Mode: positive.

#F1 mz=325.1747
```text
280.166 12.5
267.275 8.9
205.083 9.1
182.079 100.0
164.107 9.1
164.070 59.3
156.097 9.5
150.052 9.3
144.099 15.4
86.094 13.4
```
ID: Best ion formula, uncertain: C16H25N2O5+. This ion alone may not settle the call. (p = 0.70). Observed at 3.1 min.
Assigned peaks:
  205.083 C12H13O3+
  182.079 C9H12NO3+
  164.107 C10H14NO+
  164.070 C9H10NO2+
  150.052 C8H8NO2+

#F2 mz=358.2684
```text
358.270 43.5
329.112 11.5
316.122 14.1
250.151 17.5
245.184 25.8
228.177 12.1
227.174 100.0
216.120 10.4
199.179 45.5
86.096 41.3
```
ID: C18H36N3O4+; most likely C18H35N3O4 as [M+H]+. No structure assigned. (p = 0.95). Observed at 3.1 min.
Ranked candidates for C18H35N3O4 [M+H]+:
  Leu-leu-leu, CC(C)CC(N)C(=O)NC(CC(C)C)C(=O)NC(CC(C)C)C(=O)O (0.14)
  Ile-Ile-Ile, CCC(C)C(N)C(=O)NC(C(=O)NC(C(=O)O)C(C)CC)C(C)CC (0.04)
  Ile-Leu-Leu, CCC(C)C(N)C(=O)NC(CC(C)C)C(=O)NC(CC(C)C)C(=O)O (0.03)
  Leu-Ile-Leu, CCC(C)C(NC(=O)C(N)CC(C)C)C(=O)NC(CC(C)C)C(=O)O (0.03)
  something else (0.76)
Assigned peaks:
  358.270 C18H36N3O4+ precursor
  245.184 C12H25N2O3+
  227.174 C12H23N2O2+
  216.120 C10H18NO4+
  199.179 C11H23N2O+
  86.096 C5H12N+

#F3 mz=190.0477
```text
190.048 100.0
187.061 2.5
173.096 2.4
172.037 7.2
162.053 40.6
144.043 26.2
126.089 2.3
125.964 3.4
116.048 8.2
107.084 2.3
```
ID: Tentatively Kynurenic acid, O=C(O)c1cc(=O)c2ccccc2[nH]1 (C10H7NO3, [M+H]+). Likely class: Quinolines and derivatives. (p = 0.68). Observed at 3.1 min.
Ranked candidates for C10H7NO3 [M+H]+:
  Kynurenic acid, O=C(O)c1cc(=O)c2ccccc2[nH]1 (0.68)
  8-hydroxy-2-quinolinecarboxylic acid, O=C(O)c1ccc2cccc(O)c2n1 (0.05)
  something else (0.27)
Assigned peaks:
  190.048 C10H8NO3+ precursor
  172.037 C10H6NO2+ loss of H2O
  162.053 C9H8NO2+ loss of CO
  144.043 C9H6NO+ loss of CH2O2
  116.048 C8H6N+ loss of C2H2O3

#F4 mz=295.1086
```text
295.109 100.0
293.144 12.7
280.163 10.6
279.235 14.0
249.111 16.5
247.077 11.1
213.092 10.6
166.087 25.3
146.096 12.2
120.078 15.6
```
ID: The ion is C14H19N2O3S+. A better scan would help confirm this. Observed at 3.1 min.

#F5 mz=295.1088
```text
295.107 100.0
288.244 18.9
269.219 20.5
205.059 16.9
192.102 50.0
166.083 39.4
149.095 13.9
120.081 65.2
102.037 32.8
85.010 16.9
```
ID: Best ion formula, uncertain: C14H19N2O3S+. A better scan would help confirm this. Observed at 3.2 min.

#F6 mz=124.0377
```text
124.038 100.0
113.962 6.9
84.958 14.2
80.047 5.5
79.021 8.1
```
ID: The ion is C6H6NO2+. A better scan would help confirm this. Observed at 3.2 min.

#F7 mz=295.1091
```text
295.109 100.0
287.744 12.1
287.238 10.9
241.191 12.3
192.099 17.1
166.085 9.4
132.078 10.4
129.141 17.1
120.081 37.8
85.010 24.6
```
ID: Best ion formula, uncertain: C14H19N2O3S+. A better scan would help confirm this. Observed at 3.2 min.

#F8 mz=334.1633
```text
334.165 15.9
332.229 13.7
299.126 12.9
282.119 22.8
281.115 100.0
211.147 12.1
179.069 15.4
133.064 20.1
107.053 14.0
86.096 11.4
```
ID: Best ion formula, uncertain: C18H24NO5+. (p = 0.88). Observed at 3.2 min.
Assigned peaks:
  334.165 C18H24NO5+ precursor
  299.126 C18H19O4+ loss of H2O + NH3
  281.115 C18H17O3+ loss of 2 H2O + NH3
  211.147 C16H19+
  179.069 C10H11O3+
  133.064 C9H9O+
  86.096 C5H12N+

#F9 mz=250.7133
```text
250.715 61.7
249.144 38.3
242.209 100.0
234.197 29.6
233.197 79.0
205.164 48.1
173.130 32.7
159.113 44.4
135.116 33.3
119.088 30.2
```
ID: No annotation. Observed at 3.3 min.

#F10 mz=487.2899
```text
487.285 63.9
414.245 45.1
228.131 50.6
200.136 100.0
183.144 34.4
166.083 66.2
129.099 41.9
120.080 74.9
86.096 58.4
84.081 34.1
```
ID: Small ions: 120.080 C8H10N+, 86.096 C5H12N+, 84.081 C5H10N+. Observed at 3.4 min.

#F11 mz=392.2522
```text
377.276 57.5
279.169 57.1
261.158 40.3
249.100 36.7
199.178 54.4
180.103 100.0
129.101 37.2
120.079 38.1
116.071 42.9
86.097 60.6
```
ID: Small ions: 116.071 C5H10NO2+. Observed at 3.4 min.

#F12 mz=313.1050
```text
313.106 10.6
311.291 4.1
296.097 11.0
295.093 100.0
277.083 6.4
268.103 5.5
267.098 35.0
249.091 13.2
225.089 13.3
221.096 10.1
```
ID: C18H17O5+; most likely C18H16O5 as [M+H]+. No structure assigned. (p = 0.86). Observed at 3.4 min.
Assigned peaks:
  313.106 C18H17O5+ precursor
  295.093 C18H15O4+ loss of H2O
  277.083 C18H13O3+ loss of 2 H2O
  267.098 C17H15O3+ loss of CH2O2
  249.091 C17H13O2+ loss of CH2O2 + H2O
  225.089 C15H13O2+ loss of C3H4O3

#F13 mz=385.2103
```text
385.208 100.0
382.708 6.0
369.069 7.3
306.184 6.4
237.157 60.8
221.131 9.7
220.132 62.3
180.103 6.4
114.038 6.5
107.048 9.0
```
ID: Best ion formula, uncertain: C22H29N2O4+. (p = 0.61). Observed at 3.4 min.
Assigned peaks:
  385.208 C22H29N2O4+ precursor
  306.184 C21H24NO+ loss of CH5NO3
  237.157 C13H21N2O2+
  221.131 C17H17+
  220.132 C13H18NO2+
  107.048 C7H7O+

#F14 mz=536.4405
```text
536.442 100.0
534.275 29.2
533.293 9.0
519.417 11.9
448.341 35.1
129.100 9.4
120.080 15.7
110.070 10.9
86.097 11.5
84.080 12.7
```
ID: Small ions: 86.097 C5H12N+, 84.080 C5H10N+. Observed at 3.4 min.

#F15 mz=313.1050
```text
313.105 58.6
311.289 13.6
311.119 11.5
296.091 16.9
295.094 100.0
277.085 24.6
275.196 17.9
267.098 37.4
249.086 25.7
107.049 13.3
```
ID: Formula candidates: C10H21N2O7S+ (score 0.35, explains 62%). Losses from the precursor: H2O to 295.094, CH2O2 to 267.098. Observed at 3.4 min.

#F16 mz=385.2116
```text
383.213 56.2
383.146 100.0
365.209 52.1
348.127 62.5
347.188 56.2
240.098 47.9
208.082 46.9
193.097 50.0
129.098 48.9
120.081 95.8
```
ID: Best ion formula, uncertain: C22H29N2O4+. A better scan would help confirm this. Observed at 3.5 min.

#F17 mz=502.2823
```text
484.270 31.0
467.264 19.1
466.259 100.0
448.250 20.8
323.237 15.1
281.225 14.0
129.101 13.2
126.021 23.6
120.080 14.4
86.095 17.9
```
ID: Best ion formula, uncertain: C25H44NO7S+. A better scan would help confirm this. (p = 0.89). Observed at 3.5 min.
Assigned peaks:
  484.270 C25H42NO6S+ loss of H2O
  466.259 C25H40NO5S+ loss of 2 H2O
  448.250 C25H38NO4S+ loss of 3 H2O
  281.225 C18H33S+
  126.021 C2H8NO3S+
  120.080 C8H10N+
  86.095 C5H12N+

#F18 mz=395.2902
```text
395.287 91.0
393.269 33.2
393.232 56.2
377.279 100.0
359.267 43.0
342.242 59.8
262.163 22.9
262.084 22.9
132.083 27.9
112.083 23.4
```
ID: Best ion formula, uncertain: C22H39N2O4+. A better scan would help confirm this. Observed at 3.5 min.

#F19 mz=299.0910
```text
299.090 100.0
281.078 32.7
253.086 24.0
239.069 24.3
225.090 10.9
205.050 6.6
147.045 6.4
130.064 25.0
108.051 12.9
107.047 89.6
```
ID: C17H15O5+; most likely C17H14O5 as [M+H]+. No structure assigned. (p = 0.86). Observed at 3.5 min.
Ranked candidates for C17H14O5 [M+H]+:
  O=C1C=C(c2ccc(O)cc2O)C(Cc2ccc(O)cc2)O1 (0.50)
  Eutypoid D, O=C1OCC(Cc2ccc(O)cc2)=C1c1cc(O)cc(O)c1 (0.04)
  O=C(O)C=C1c2ccc(O)cc2OC1Cc1ccc(O)cc1 (0.04)
  something else (0.42)
Assigned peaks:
  299.090 C17H15O5+ precursor
  281.078 C17H13O4+ loss of H2O
  253.086 C16H13O3+ loss of CH2O2
  239.069 C15H11O3+ loss of C2H4O2
  225.090 C15H13O2+ loss of C2H2O3
  107.047 C7H7O+

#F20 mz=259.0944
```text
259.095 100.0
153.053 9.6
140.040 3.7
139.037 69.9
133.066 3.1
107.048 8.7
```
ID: The ion is C15H15O4+. A better scan would help confirm this. (p = 0.91). Observed at 3.5 min.
Assigned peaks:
  259.095 C15H15O4+ precursor
  153.053 C8H9O3+
  139.037 C7H7O3+
  107.048 C7H7O+

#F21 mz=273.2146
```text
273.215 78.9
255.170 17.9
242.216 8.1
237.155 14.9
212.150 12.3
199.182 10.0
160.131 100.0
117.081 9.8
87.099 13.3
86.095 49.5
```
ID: C14H29N2O3+; most likely C14H28N2O3 as [M+H]+. No structure assigned. A better scan would help confirm this. (p = 0.71). Observed at 3.5 min.
Assigned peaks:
  273.215 C14H29N2O3+ precursor
  160.131 C8H18NO2+
  86.095 C5H12N+

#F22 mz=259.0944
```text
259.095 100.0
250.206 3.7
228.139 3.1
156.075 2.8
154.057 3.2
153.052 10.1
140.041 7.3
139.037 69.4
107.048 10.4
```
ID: The ion is C15H15O4+. A better scan would help confirm this. (p = 0.91). Observed at 3.5 min.
Assigned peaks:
  259.095 C15H15O4+ precursor
  139.037 C7H7O3+
  107.048 C7H7O+

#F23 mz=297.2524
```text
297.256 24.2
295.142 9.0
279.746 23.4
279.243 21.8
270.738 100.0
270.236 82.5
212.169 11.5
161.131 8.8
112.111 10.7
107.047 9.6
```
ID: Small ions: 112.111 C7H14N+. Observed at 3.5 min.

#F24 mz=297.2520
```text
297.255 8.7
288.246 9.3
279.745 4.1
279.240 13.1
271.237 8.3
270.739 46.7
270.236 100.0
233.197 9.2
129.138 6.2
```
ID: Losses from the precursor: H2O to 279.240. Small ions: 129.138 C7H17N2+. Observed at 3.6 min.

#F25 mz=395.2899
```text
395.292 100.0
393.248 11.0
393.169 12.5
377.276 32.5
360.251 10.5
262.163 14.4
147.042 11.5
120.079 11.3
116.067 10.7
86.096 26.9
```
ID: Formula candidates: C22H39N2O4+ (score 0.50, explains 54%). If right, neutral C22H38N2O4, [M+H]+. Assuming C22H39N2O4+: assigned ions: 377.276 C22H37N2O3+, 360.251 C22H34NO3+, 147.042 C9H7O2+, 120.079 C8H10N+, 86.096 C5H12N+. Losses from the precursor: H2O to 377.276, H2O + NH3 to 360.251. Observed at 3.6 min.

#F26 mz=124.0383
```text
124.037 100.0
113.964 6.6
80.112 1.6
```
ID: The ion is C6H6NO2+. A better scan would help confirm this. Observed at 3.6 min.

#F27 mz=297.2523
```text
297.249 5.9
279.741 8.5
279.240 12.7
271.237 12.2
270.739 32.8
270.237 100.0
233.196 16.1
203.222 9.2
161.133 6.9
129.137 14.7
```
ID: Losses from the precursor: H2O to 279.240. Small ions: 129.137 C7H17N2+. Observed at 3.6 min.

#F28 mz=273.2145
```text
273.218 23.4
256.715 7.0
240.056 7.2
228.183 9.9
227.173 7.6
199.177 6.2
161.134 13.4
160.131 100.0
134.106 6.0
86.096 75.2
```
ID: C14H29N2O3+; most likely C14H28N2O3 as [M+H]+. No structure assigned. A better scan would help confirm this. (p = 0.84). Observed at 3.6 min.
Assigned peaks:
  273.218 C14H29N2O3+ precursor
  227.173 C12H23N2O2+ loss of C2H6O
  160.131 C8H18NO2+
  86.096 C5H12N+

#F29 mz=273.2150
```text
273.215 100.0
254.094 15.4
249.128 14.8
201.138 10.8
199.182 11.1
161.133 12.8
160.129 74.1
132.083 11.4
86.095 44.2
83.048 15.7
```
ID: Best ion formula, uncertain: C14H29N2O3+. A better scan would help confirm this. Observed at 3.6 min.

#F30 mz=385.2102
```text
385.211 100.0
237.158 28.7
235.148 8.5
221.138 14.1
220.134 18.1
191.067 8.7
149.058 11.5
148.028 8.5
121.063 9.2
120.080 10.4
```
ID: Best ion formula, uncertain: C22H29N2O4+. A better scan would help confirm this. Observed at 3.6 min.

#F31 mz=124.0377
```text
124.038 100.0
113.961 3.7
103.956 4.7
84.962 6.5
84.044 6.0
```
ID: Best ion formula, uncertain: C6H6NO2+. A better scan would help confirm this. Observed at 3.7 min.

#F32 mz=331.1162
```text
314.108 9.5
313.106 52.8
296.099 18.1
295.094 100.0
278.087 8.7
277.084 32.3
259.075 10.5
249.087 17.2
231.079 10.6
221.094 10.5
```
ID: Best ion formula, uncertain: C18H19O6+. A better scan would help confirm this. (p = 0.90). Observed at 3.7 min.
Assigned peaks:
  313.106 C18H17O5+ loss of H2O
  295.094 C18H15O4+ loss of 2 H2O
  277.084 C18H13O3+ loss of 3 H2O
  259.075 C18H11O2+ loss of H8O4
  249.087 C17H13O2+ loss of CH6O4
  231.079 C17H11O+
  221.094 C16H13O+

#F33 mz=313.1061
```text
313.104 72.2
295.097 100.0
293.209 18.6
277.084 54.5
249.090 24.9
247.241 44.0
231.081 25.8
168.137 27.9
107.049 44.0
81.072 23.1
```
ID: C18H17O5+; most likely C18H16O5 as [M+H]+. No structure assigned. (p = 0.76). Observed at 3.7 min.
Assigned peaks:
  313.104 C18H17O5+ precursor
  295.097 C18H15O4+ loss of H2O
  277.084 C18H13O3+ loss of 2 H2O
  249.090 C17H13O2+ loss of CH2O2 + H2O
  231.081 C17H11O+ loss of CH6O4
  107.049 C7H7O+

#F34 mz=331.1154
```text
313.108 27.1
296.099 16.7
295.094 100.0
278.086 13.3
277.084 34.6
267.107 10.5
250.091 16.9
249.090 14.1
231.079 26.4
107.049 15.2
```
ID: C18H19O6+; most likely C18H18O6 as [M+H]+. No structure assigned. (p = 0.81). Observed at 3.7 min.
Assigned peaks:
  295.094 C18H15O4+ loss of 2 H2O
  277.084 C18H13O3+ loss of 3 H2O
  249.090 C17H13O2+ loss of CH6O4
  231.079 C17H11O+
  107.049 C7H7O+

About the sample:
Source: Mus musculus
Mass spectrometer: maXis
Preparation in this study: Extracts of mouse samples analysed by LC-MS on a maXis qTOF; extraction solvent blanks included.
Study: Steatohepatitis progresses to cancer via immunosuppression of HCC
Keywords: HCC, NAFLD, NASH
